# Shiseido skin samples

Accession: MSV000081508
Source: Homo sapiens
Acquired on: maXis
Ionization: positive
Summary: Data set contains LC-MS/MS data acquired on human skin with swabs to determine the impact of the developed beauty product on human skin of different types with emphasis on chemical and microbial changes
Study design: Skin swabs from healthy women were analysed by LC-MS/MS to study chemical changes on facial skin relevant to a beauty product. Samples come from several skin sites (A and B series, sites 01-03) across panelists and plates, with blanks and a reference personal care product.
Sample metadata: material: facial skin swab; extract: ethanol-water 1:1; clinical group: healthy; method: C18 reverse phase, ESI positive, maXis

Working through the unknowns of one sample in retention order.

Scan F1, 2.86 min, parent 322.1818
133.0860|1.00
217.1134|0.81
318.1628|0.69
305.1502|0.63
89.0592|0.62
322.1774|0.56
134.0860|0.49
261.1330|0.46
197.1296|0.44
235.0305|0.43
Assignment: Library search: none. Formula: undetermined. By mass alone: 89.0592 C4H9O2+. Possible markers: 89.0592 (polyethylene glycol unit).

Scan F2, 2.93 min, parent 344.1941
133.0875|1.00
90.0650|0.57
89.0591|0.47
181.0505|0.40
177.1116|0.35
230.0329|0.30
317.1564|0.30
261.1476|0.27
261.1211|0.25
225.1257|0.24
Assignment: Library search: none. Formula: undetermined. By mass alone: 89.0591 C4H9O2+. Possible markers: 89.0591 (polyethylene glycol unit).

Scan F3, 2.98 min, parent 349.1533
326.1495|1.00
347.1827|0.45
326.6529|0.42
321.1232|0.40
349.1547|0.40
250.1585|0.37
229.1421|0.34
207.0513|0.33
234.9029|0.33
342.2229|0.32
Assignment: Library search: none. Formula: undetermined. Neutral losses: C2H4 to 321.1232.

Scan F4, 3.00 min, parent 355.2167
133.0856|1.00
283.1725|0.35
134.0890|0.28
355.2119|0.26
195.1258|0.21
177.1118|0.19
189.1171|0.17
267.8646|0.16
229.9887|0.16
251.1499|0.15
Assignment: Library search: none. Formula: undetermined.

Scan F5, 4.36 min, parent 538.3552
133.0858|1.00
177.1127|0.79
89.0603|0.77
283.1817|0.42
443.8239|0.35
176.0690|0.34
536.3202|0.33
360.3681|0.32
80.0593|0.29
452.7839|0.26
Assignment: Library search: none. Formula: undetermined. By mass alone: 89.0603 C4H9O2+. Possible markers: 89.0603 (polyethylene glycol unit).

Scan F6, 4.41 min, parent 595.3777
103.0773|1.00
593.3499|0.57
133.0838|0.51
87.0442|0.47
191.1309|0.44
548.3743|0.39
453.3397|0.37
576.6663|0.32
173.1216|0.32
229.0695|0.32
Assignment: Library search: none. Formula: undetermined. By mass alone: 103.0773 C5H11O2+, 87.0442 C4H7O2+.

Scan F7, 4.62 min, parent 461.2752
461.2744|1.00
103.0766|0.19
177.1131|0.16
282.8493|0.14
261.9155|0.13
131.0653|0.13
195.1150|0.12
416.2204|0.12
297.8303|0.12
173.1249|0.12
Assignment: Tentative composition C21H42NaO9+. This ion alone may not settle the call.

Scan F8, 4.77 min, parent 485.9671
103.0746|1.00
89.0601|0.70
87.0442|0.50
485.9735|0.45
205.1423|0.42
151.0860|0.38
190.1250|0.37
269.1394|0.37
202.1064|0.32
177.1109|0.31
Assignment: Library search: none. Formula: undetermined. By mass alone: 89.0601 C4H9O2+, 87.0442 C4H7O2+. Possible markers: 89.0601 (polyethylene glycol unit).

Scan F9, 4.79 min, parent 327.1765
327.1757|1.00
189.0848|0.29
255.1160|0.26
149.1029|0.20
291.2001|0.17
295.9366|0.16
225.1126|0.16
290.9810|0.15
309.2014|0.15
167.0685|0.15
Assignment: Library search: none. Formula: undetermined. Neutral losses: HCl to 291.2001.

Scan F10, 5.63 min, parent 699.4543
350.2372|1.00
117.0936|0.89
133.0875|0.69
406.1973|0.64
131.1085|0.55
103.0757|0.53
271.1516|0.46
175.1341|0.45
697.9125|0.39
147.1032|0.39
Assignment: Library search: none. Formula: undetermined. By mass alone: 131.1085 C7H15O2+.

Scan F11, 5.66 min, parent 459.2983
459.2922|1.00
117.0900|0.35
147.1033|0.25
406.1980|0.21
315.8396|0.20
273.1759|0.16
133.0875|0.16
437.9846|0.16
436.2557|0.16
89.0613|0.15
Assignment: Tentative composition C22H44NaO8+. This ion alone may not settle the call. Much of the strong signal is not assigned to this ion.

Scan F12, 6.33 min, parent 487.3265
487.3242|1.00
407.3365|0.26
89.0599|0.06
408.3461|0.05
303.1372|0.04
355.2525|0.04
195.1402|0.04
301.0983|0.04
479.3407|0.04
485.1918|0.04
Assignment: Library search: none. Formula: undetermined. By mass alone: 89.0599 C4H9O2+. Possible markers: 89.0599 (polyethylene glycol unit).

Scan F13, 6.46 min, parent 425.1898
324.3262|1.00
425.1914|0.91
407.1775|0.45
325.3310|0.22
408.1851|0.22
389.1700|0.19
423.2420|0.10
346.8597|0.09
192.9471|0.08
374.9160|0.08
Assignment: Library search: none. Formula: undetermined. Neutral losses: H2O to 407.1775, 2 H2O to 389.1700.

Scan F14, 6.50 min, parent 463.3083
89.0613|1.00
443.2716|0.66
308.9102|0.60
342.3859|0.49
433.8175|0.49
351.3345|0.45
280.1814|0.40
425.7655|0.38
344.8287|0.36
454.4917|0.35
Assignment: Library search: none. Formula: undetermined. By mass alone: 89.0613 C4H9O2+. Possible markers: 89.0613 (polyethylene glycol unit).

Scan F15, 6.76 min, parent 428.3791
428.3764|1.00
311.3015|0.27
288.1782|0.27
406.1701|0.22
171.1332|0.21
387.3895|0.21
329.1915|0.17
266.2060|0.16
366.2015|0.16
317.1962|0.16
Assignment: Tentative composition C25H50NO4+. A better scan would help confirm this. Much of the strong signal is not assigned to this ion.

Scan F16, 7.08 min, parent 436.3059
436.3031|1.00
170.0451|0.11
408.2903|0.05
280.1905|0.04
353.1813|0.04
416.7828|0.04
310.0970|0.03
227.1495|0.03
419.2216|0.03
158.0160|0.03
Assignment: Ion formula C23H43NNaO5+; adduct and structure open. This ion alone may not settle the call.

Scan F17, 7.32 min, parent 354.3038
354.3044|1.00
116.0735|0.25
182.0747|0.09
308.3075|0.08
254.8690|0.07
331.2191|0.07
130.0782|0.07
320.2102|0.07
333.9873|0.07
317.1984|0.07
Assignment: Tentative composition C21H40NO3+. A better scan would help confirm this.

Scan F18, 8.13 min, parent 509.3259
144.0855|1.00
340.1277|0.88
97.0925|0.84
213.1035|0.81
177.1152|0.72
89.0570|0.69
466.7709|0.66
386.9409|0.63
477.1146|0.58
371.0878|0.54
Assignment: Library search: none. Formula: undetermined.
